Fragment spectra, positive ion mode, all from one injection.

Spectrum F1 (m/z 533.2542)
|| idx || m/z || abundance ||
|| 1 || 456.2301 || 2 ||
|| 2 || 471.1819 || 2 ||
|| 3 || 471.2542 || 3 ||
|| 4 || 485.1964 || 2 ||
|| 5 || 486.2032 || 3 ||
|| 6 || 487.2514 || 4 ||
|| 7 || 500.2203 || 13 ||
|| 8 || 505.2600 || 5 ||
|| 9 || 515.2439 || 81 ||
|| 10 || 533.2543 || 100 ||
C33H33N4O3+; most likely C33H32N4O3 as [M+H]+. No structure assigned. Likely class: Tetrapyrroles and derivatives. Elutes at 11.4 min.
Fragment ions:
- 533.2543 precursor
- 515.2439 C33H31N4O2+ loss of H2O
- 505.2600 C32H33N4O2+ loss of CO
- 500.2203 C32H28N4O2+•

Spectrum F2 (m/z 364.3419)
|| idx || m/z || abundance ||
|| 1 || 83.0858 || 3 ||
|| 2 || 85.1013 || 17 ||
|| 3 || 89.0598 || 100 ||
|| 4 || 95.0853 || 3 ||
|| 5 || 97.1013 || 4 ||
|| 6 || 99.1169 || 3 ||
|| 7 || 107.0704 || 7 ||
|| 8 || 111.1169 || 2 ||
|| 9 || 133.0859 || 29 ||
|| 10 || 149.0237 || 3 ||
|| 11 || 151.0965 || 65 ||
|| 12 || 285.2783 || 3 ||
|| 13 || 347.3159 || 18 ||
Tentatively 2-[2-(2-tetradecoxyethoxy)ethoxy]ethanol, CCCCCCCCCCCCCCOCCOCCOCCO or a related isomer (C20H42O4, [M+NH4]+). Elutes at 11.4 min.
Fragment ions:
- 347.3159 C20H43O4+ loss of NH3
- 151.0965 C6H15O4+
- 107.0704 C4H11O3+
- 97.1013 C7H13+
- 85.1013 C6H13+
Chance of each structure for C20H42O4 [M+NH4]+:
- 2-[2-(2-tetradecoxyethoxy)ethoxy]ethanol, CCCCCCCCCCCCCCOCCOCCOCCO: 61%
- not listed: 39%

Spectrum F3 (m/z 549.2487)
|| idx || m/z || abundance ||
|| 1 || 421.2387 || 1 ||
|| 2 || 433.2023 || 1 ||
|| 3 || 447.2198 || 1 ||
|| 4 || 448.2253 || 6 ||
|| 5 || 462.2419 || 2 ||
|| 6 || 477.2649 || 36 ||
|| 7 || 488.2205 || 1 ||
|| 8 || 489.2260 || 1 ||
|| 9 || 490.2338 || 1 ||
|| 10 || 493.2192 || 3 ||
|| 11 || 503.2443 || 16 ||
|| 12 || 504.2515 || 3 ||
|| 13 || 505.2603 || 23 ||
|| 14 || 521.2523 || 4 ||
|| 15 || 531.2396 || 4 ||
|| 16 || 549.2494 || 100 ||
Tentatively C=Cc1c(C)c2cc3nc4c5c6nc(cc7[nH]c(cc1[nH]2)c(C)c7CC)C(C)=C6C(=O)OC5(O)C(=O)CCC4C3C or a related isomer (C33H32N4O4, [M+H]+). Elutes at 11.5 min.
Fragment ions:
- 549.2494 precursor
- 531.2396 C33H31N4O3+ loss of H2O
- 505.2603 C32H33N4O2+ loss of CO2
- 503.2443 C32H31N4O2+ loss of CH2O2
- 477.2649 C31H33N4O+ loss of C2O3
- 462.2419 C32H32NO2+ loss of CHN3O2
- 448.2253 C29H28N4O+•
Chance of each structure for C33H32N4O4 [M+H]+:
- C=Cc1c(C)c2cc3nc4c5c6nc(cc7[nH]c(cc1[nH]2)c(C)c7CC)C(C)=C6C(=O)OC5(O)C(=O)CCC4C3C: 35%
- C=CC1=C(C)c2cc3[nH]c(c4c5[nH]c(cc6nc(cc1n2)C(C)=C6CC)c(C)c5C(=O)OC4=O)C(CCC=O)C3C (in silico): 4%
- not listed: 61%

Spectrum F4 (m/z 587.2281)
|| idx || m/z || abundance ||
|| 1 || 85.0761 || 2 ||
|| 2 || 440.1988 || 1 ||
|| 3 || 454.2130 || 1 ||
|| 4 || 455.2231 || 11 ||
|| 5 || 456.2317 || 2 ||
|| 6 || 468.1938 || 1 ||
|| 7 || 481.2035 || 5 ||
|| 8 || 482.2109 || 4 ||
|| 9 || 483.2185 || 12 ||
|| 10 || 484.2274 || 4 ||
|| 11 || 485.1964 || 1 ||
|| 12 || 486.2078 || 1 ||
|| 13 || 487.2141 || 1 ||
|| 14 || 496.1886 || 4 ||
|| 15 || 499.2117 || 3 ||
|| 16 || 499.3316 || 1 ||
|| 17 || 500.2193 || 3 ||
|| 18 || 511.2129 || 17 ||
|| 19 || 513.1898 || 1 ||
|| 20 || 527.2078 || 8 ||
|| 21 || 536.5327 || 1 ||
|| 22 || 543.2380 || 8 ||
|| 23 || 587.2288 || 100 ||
C35H31N4O5+; most likely C35H30N4O5 as [M+H]+. No structure assigned. Elutes at 11.5 min.
Fragment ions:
- 587.2288 precursor
- 543.2380 C34H31N4O3+ loss of CO2
- 527.2078 C33H27N4O3+ loss of C2H4O2
- 511.2129 C33H27N4O2+ loss of C2H4O3
- 499.2117 C32H27N4O2+ loss of C3H4O3
- 496.1886 C32H24N4O2+•
- 485.1964 C31H25N4O2+
- 484.2274 C34H30NO2+
- 483.2185 C32H27N4O+
- 482.2109 C34H28NO2+
- 456.2317 C33H30NO+
- 85.0761 C4H9N2+
Chance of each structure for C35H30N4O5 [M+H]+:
- C=CC1=C(C)c2cc3[nH]c(c(C=CC(=O)O)c3C)c3c4nc(cc5[nH]c(cc1n2)c(C)c5C=C)C(C)=C4C(=O)C3C(=O)OC: 44%
- not listed: 56%

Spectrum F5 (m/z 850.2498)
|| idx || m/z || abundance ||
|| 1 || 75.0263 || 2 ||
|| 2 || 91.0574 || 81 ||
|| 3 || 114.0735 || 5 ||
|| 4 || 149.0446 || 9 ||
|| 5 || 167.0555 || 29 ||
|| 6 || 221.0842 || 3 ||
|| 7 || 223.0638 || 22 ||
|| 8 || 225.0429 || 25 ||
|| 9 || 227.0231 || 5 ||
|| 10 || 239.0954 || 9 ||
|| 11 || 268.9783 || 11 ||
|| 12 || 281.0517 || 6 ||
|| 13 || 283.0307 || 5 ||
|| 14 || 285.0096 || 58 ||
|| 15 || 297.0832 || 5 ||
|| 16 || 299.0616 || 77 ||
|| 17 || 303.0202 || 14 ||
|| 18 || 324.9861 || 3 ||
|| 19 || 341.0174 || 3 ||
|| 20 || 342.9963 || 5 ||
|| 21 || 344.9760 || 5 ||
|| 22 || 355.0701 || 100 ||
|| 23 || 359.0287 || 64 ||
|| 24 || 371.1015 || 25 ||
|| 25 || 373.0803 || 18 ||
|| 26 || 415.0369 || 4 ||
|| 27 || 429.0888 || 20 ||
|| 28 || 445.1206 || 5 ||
Reads as siloxane background ion. Elutes at 11.5 min.

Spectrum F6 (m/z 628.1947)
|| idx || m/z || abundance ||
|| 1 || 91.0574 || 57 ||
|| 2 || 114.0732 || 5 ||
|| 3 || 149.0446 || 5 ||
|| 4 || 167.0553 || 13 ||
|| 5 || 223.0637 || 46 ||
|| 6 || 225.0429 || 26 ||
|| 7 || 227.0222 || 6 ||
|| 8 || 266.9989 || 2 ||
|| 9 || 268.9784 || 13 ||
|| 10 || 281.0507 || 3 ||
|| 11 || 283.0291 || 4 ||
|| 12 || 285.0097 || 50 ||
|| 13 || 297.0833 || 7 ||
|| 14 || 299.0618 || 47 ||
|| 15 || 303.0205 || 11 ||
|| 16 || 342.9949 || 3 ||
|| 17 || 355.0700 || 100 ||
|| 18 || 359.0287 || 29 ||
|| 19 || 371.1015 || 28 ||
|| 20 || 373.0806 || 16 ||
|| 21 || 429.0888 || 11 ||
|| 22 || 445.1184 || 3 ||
Reads as siloxane background ion. Elutes at 11.5 min.

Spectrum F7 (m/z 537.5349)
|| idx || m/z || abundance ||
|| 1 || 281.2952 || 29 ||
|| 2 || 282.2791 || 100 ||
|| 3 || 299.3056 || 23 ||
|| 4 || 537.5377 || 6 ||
[M+H]+ of C34H68N2O2; probably N-[2-(hexadecanoylamino)ethyl]hexadecanamide, CCCCCCCCCCCCCCCC(=O)NCCNC(=O)CCCCCCCCCCCCCCC or a near isomer. Elutes at 11.6 min.
Fragment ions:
- 537.5377 precursor
- 299.3056 C18H39N2O+
- 282.2791 C18H36NO+
- 281.2952 C18H37N2+
Chance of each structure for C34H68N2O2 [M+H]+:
- N-[2-(hexadecanoylamino)ethyl]hexadecanamide, CCCCCCCCCCCCCCCC(=O)NCCNC(=O)CCCCCCCCCCCCCCC: 73%
- 2-hexyl-N-[2-(2-hexyldecanoylamino)ethyl]decanamide, CCCCCCCCC(CCCCCC)C(=O)NCCNC(=O)C(CCCCCC)CCCCCCCC: 4%
- not listed: 23%

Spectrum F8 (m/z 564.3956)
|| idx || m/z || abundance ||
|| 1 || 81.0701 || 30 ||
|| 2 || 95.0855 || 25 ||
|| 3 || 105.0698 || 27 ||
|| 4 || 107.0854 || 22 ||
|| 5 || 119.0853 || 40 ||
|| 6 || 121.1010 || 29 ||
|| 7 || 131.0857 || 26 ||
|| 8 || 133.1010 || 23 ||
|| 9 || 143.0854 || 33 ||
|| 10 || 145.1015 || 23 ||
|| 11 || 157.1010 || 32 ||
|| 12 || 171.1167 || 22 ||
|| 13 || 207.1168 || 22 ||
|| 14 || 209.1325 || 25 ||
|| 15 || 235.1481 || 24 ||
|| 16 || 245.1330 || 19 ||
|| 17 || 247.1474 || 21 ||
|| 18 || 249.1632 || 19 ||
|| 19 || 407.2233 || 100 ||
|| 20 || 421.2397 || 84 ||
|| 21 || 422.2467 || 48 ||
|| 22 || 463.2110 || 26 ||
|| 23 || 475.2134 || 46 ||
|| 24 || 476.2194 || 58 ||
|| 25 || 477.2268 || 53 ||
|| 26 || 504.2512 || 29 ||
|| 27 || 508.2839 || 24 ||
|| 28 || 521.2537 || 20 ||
By mass alone: 171.1167 C13H15+, 157.1010 C12H13+, 143.0854 C11H11+, 131.0857 C10H11+, 119.0853 C9H11+, 107.0854 C8H11+, 105.0698 C8H9+, 95.0855 C7H11+, 81.0701 C6H9+. Elutes at 11.6 min.

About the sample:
Source given for the study: environmental samples
Acquired on: Q Exactive
Study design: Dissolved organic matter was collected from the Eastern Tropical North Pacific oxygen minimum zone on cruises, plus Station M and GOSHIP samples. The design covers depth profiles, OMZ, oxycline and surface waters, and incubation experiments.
This injection: extract: solid phase extraction (PPL), methanol; latitude and longitude as deposited: 18.50 N, 108.50 W; method: C18 reverse phase, Q Exactive, positive ESI; setting: Surface; material: dissolved organic matter from seawater (PPL extract)
Data set: Lab ETNP 2017 and 2018
